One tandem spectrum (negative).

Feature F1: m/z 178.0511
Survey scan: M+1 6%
134.0613 100 C8H8NO- (CO2 lost)
141.8683 3
178.0511 58 C9H8NO3- (precursor)
Call: Tentatively Hippuric acid, O=C(O)CNC(=O)c1ccccc1 (C9H9NO3, [M-H]-). Estimated probability 0.64. Eluted at 9.1 min.
Candidates for C9H9NO3 [M-H]-, with the chance of each: Hippuric acid, O=C(O)CNC(=O)c1ccccc1 0.64; none of these 0.36

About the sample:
Organism or sample type: Mus musculus
Instrument: Thermo Exactive Plus Orbitrap
Treatment: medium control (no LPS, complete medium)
Genotype: wild type
Method: HILIC, negative mode
Time: 9 h
Material: bone marrow-derived macrophages
Run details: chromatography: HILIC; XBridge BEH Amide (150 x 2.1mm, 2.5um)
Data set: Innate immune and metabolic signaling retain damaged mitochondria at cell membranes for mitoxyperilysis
